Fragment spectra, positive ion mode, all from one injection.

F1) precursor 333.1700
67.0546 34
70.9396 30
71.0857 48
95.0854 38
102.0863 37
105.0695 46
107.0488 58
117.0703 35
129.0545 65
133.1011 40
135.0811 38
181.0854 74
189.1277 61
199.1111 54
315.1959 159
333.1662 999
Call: Small ions: 133.1011 C10H13+, 129.0545 C6H9O3+, 117.0703 C9H9+, 107.0488 C7H7O+, 105.0695 C8H9+, 95.0854 C7H11+, 71.0857 C5H11+, 67.0546 C5H7+. Observed at 4.6 min.

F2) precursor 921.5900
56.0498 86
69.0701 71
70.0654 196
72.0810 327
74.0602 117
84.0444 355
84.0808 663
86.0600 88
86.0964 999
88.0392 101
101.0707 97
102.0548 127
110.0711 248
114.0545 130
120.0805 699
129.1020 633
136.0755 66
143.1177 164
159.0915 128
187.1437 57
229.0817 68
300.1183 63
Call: Small ions: 159.0915 C10H11N2+, 143.1177 C7H15N2O+, 136.0755 C8H10NO+, 129.1020 C6H13N2O+, 120.0805 C8H10N+, 114.0545 C5H8NO2+, 110.0711 C5H8N3+, 102.0548 C4H8NO2+, 101.0707 C4H9N2O+, 88.0392 C3H6NO2+, 86.0964 C5H12N+, 86.0600 C4H8NO+, 84.0808 C5H10N+, 84.0444 C4H6NO+, 74.0602 C3H8NO+, 72.0810 C4H10N+, 70.0654 C4H8N+, 69.0701 C5H9+, 56.0498 C3H6N+. Commonly read as 120.0805 (phenylalanine immonium), 110.0711 (histidine immonium), 86.0964 (leucine or isoleucine immonium), though other structures fit. Observed at 4.7 min.

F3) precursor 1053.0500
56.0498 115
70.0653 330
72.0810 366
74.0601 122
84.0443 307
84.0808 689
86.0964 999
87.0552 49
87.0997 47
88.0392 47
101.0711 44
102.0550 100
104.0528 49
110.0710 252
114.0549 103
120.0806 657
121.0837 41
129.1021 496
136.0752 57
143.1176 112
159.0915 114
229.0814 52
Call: Small ions: 159.0915 C10H11N2+, 143.1176 C7H15N2O+, 136.0752 C8H10NO+, 129.1021 C6H13N2O+, 120.0806 C8H10N+, 114.0549 C5H8NO2+, 110.0710 C5H8N3+, 102.0550 C4H8NO2+, 86.0964 C5H12N+, 84.0808 C5H10N+, 84.0443 C4H6NO+, 74.0601 C3H8NO+, 72.0810 C4H10N+, 70.0653 C4H8N+, 56.0498 C3H6N+. Commonly read as 120.0806 (phenylalanine immonium), 110.0710 (histidine immonium), 86.0964 (leucine or isoleucine immonium), though other structures fit. Observed at 4.7 min.

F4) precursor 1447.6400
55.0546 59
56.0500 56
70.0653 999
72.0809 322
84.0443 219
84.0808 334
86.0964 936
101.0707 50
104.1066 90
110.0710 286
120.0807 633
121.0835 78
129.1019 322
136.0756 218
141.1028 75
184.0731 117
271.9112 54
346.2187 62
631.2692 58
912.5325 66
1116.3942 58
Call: Small ions: 136.0756 C8H10NO+, 129.1019 C6H13N2O+, 120.0807 C8H10N+, 110.0710 C5H8N3+, 104.1066 C5H14NO+, 86.0964 C5H12N+, 84.0808 C5H10N+, 84.0443 C4H6NO+, 72.0809 C4H10N+, 70.0653 C4H8N+, 56.0500 C3H6N+, 55.0546 C4H7+. Commonly read as 136.0756 (tyrosine immonium), 120.0807 (phenylalanine immonium), 110.0710 (histidine immonium), though other structures fit. Observed at 4.8 min.

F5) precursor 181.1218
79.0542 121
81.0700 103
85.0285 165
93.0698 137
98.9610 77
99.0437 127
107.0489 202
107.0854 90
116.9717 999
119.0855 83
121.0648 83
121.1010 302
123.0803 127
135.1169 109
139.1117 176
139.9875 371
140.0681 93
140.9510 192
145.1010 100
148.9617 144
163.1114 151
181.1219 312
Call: Ion C11H17O2+, likely [M+H]+ of C11H16O2; structure open. (p = 0.71). Observed at 4.9 min.
Candidates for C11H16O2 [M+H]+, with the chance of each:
18% Dihydroactinidiolide, CC1(C)CCCC2(C)OC(=O)C=C12
82% something else
Fragment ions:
79.0542 = C6H7+
81.0700 = C6H9+
85.0285 = C4H5O2+
93.0698 = C7H9+
99.0437 = C5H7O2+
107.0489 = C7H7O+
107.0854 = C8H11+
119.0855 = C9H11+
121.0648 = C8H9O+
121.1010 = C9H13+
123.0803 = C8H11O+
135.1169 = C10H15+
139.1117 = C9H15O+
145.1010 = C11H13+
163.1114 = C11H15O+
181.1219 = precursor

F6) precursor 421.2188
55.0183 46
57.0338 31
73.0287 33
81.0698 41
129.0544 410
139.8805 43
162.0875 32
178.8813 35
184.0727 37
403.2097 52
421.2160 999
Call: Ranked ion formulas (unconfirmed): C21H34NaO7+ 0.79. If right, neutral C21H34O7, [M+Na]+. If C21H34NaO7+: main product ions: 403.2097 C21H32NaO6+, 129.0544 C6H9O3+, 81.0698 C6H9+, 73.0287 C3H5O2+, 57.0338 C3H5O+, 55.0183 C3H3O+. Precursor loses H2O to 403.2097. Observed at 4.9 min.

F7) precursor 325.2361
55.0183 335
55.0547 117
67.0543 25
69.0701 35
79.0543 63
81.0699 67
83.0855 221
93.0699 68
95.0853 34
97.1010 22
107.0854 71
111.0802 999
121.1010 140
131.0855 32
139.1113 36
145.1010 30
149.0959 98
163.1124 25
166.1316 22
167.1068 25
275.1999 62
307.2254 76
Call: Tentatively the lipid FA 18:3;O2 methyl ester (C19H32O4, [M+H]+). (p = 0.52). Observed at 5.0 min.
Fragment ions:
55.0183 = C3H3O+
55.0547 = C4H7+
79.0543 = C6H7+
81.0699 = C6H9+
83.0855 = C6H11+
93.0699 = C7H9+
107.0854 = C8H11+
111.0802 = C7H11O+
121.1010 = C9H13+
149.0959 = C10H13O+
275.1999 = C18H27O2+
307.2254 = C19H31O3+

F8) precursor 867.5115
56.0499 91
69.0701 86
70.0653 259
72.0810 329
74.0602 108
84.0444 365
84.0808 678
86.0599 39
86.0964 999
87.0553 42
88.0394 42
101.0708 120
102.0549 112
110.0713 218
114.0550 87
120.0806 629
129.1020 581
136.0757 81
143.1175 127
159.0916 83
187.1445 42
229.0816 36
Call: Small ions: 159.0916 C10H11N2+, 143.1175 C7H15N2O+, 136.0757 C8H10NO+, 129.1020 C6H13N2O+, 120.0806 C8H10N+, 114.0550 C5H8NO2+, 110.0713 C5H8N3+, 102.0549 C4H8NO2+, 101.0708 C4H9N2O+, 86.0964 C5H12N+, 84.0808 C5H10N+, 84.0444 C4H6NO+, 74.0602 C3H8NO+, 72.0810 C4H10N+, 70.0653 C4H8N+, 69.0701 C5H9+, 56.0499 C3H6N+. Commonly read as 120.0806 (phenylalanine immonium), 110.0713 (histidine immonium), 84.0808 (lysine or pipecolate immonium), though other structures fit. Observed at 5.0 min.

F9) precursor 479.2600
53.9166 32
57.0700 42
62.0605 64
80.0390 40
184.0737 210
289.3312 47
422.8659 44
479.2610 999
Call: Small ions: 62.0605 C2H8NO+, 57.0700 C4H9+. Observed at 5.3 min.

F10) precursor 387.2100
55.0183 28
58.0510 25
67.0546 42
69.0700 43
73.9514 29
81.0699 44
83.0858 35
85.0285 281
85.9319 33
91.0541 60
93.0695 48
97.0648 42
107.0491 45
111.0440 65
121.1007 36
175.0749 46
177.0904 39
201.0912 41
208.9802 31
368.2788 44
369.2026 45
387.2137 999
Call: Small ions: 121.1007 C9H13+, 111.0440 C6H7O2+, 107.0491 C7H7O+, 97.0648 C6H9O+, 93.0695 C7H9+, 91.0541 C7H7+, 85.0285 C4H5O2+, 83.0858 C6H11+, 81.0699 C6H9+, 69.0700 C5H9+, 67.0546 C5H7+, 55.0183 C3H3O+. Commonly read as 91.0541 (benzyl or tropylium), though other structures fit. Observed at 5.3 min.

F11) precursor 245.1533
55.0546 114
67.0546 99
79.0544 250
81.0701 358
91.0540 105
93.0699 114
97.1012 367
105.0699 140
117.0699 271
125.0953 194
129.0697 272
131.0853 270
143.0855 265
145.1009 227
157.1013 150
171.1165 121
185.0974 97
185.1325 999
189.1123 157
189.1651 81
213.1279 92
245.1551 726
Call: Ranked ion formulas (unconfirmed): C16H21O2+ 0.86. If C16H21O2+: peaks explained: 213.1279 C15H17O+, 185.1325 C14H17+, 171.1165 C13H15+, 157.1013 C12H13+, 145.1009 C11H13+, 143.0855 C11H11+, 131.0853 C10H11+, 129.0697 C10H9+, 125.0953 C8H13O+, 117.0699 C9H9+, 105.0699 C8H9+, 97.1012 C7H13+, 93.0699 C7H9+, 91.0540 C7H7+, 81.0701 C6H9+, 79.0544 C6H7+, 67.0546 C5H7+, 55.0546 C4H7+. Precursor loses C2H4O2 to 185.1325. Observed at 5.5 min.

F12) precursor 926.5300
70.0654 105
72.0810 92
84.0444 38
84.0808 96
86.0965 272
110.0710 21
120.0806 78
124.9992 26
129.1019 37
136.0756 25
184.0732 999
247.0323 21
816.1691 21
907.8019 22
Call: Small ions: 120.0806 C8H10N+, 86.0965 C5H12N+, 84.0808 C5H10N+, 72.0810 C4H10N+, 70.0654 C4H8N+. Observed at 5.5 min.

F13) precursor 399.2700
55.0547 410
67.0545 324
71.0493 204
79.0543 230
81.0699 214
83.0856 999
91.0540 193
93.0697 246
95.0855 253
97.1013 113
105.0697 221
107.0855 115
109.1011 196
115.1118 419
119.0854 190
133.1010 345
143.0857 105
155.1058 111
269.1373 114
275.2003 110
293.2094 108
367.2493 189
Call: Small ions: 143.0857 C11H11+, 133.1010 C10H13+, 119.0854 C9H11+, 115.1118 C7H15O+, 109.1011 C8H13+, 107.0855 C8H11+, 105.0697 C8H9+, 97.1013 C7H13+, 95.0855 C7H11+, 93.0697 C7H9+, 91.0540 C7H7+, 83.0856 C6H11+, 81.0699 C6H9+, 79.0543 C6H7+, 71.0493 C4H7O+, 67.0545 C5H7+, 55.0547 C4H7+. Commonly read as 91.0540 (benzyl or tropylium), though other structures fit. Observed at 5.7 min.

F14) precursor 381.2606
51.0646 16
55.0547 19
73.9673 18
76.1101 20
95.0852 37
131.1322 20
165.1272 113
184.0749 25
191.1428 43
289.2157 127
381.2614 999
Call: Ranked ion formulas (unconfirmed): C20H38NaO5+ 0.10. Small ions: 165.1272 C11H17O+, 95.0852 C7H11+, 55.0547 C4H7+. Observed at 5.7 min.

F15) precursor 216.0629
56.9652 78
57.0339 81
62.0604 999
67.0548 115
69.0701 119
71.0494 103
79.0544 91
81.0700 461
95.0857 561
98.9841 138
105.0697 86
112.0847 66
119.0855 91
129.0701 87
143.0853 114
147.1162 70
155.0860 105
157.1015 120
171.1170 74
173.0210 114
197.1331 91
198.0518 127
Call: Likely glycerol-3-phosphoethanolamine, NCCOP(=O)(O)OCC(O)CO (C5H14NO6P, [M+H]+). Likely class: Glycerophospholipids. A better scan would help confirm this. (p = 0.81). Observed at 5.7 min.
Candidates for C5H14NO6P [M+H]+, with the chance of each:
81% glycerol-3-phosphoethanolamine, NCCOP(=O)(O)OCC(O)CO
19% something else
Fragment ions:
57.0339 = C3H5O+
62.0604 = C2H8NO+
67.0548 = C5H7+
69.0701 = C5H9+
71.0494 = C4H7O+
98.9841 = H4O4P+
173.0210 = C3H10O6P+
198.0518 = C5H13NO5P+

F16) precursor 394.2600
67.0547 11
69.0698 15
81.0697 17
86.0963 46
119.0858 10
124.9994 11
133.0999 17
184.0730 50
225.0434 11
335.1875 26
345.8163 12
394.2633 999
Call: Precursor loses C3H9N to 335.1875. Small ions: 119.0858 C9H11+, 86.0963 C5H12N+, 81.0697 C6H9+, 69.0698 C5H9+, 67.0547 C5H7+. Observed at 6.3 min.

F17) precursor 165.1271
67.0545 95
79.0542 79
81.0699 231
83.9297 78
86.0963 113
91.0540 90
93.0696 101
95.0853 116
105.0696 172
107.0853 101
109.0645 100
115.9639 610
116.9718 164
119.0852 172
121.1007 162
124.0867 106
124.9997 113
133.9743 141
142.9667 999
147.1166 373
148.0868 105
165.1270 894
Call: Precursor loses H2O to 147.1166, C2H6O to 119.0852. Small ions: 147.1166 C11H15+, 124.0867 C6H10N3+, 121.1007 C9H13+, 119.0852 C9H11+, 109.0645 C7H9O+, 107.0853 C8H11+, 105.0696 C8H9+, 95.0853 C7H11+, 93.0696 C7H9+, 91.0540 C7H7+, 81.0699 C6H9+, 79.0542 C6H7+, 67.0545 C5H7+. Observed at 6.4 min.

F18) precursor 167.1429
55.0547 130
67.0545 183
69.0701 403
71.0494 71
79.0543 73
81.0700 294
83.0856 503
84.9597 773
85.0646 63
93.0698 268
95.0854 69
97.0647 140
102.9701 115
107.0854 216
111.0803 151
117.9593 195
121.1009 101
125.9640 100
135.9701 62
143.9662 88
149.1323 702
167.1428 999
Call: Composition C11H19O+; not identified further. (p = 1.00). Observed at 6.7 min.
Fragment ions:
55.0547 = C4H7+
67.0545 = C5H7+
69.0701 = C5H9+
71.0494 = C4H7O+
79.0543 = C6H7+
81.0700 = C6H9+
83.0856 = C6H11+
85.0646 = C5H9O+
93.0698 = C7H9+
95.0854 = C7H11+
97.0647 = C6H9O+
107.0854 = C8H11+
111.0803 = C7H11O+
121.1009 = C9H13+
149.1323 = C11H17+
167.1428 = precursor

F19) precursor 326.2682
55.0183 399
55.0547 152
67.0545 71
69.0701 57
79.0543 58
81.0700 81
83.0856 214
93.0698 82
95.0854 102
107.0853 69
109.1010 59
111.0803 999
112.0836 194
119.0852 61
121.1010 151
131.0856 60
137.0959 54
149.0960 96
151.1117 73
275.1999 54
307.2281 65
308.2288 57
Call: Ion formula probably C19H36NO3+. (p = 0.86). Observed at 6.7 min.
Fragment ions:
55.0183 = C3H3O+
55.0547 = C4H7+
67.0545 = C5H7+
69.0701 = C5H9+
79.0543 = C6H7+
81.0700 = C6H9+
83.0856 = C6H11+
93.0698 = C7H9+
95.0854 = C7H11+
107.0853 = C8H11+
109.1010 = C8H13+
111.0803 = C7H11O+
119.0852 = C9H11+
121.1010 = C9H13+
131.0856 = C10H11+
137.0959 = C9H13O+
149.0960 = C10H13O+
151.1117 = C10H15O+

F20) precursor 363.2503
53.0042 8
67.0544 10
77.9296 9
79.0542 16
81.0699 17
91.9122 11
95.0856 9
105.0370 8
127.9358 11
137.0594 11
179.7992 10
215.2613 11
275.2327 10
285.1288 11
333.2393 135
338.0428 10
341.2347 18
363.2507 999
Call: Ion formula probably C20H36NaO4+. (p = 0.66). Observed at 6.8 min.
Fragment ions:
67.0544 = C5H7+
79.0542 = C6H7+
81.0699 = C6H9+
95.0856 = C7H11+
137.0594 = C8H9O2+
333.2393 = C19H34NaO3+
363.2507 = precursor

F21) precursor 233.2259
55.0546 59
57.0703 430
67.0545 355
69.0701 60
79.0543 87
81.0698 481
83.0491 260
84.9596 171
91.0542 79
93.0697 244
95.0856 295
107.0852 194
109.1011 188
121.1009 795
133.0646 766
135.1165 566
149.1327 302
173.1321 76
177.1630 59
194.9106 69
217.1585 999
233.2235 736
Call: Composition C17H29+; not identified further. (p = 0.98). Observed at 6.9 min.
Candidates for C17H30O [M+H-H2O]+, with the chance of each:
28% heptadeca-7,9,12-trien-6-ol, CCCCC=CCC=CC=CC(O)CCCCC
11% heptadeca-9,11,14-trien-8-ol, CCC=CCC=CC=CC(O)CCCCCCC
4% CCCCCCCC=CCC=CC=CC(O)CC (in silico)
57% something else
Fragment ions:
55.0546 = C4H7+
57.0703 = C4H9+
67.0545 = C5H7+
69.0701 = C5H9+
79.0543 = C6H7+
81.0698 = C6H9+
91.0542 = C7H7+
93.0697 = C7H9+
95.0856 = C7H11+
107.0852 = C8H11+
109.1011 = C8H13+
121.1009 = C9H13+
135.1165 = C10H15+
149.1327 = C11H17+
177.1630 = C13H21+
233.2235 = precursor

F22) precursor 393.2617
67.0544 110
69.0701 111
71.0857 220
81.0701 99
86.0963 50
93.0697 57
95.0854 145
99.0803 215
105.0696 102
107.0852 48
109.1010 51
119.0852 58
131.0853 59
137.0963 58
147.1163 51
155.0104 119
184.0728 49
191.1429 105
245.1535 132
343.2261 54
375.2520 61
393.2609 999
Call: Precursor loses H2O to 375.2520. Small ions: 147.1163 C11H15+, 137.0963 C9H13O+, 131.0853 C10H11+, 119.0852 C9H11+, 109.1010 C8H13+, 107.0852 C8H11+, 105.0696 C8H9+, 99.0803 C6H11O+, 95.0854 C7H11+, 93.0697 C7H9+, 86.0963 C5H12N+, 81.0701 C6H9+, 71.0857 C5H11+, 69.0701 C5H9+, 67.0544 C5H7+. Observed at 7.0 min.

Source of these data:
Organism: Mus musculus
Instrument: Q Exactive
Preparation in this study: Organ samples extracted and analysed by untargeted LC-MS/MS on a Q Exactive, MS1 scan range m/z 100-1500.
Sex: female
Material: heart
Study: ABX 3D Mouse Plates 22-28
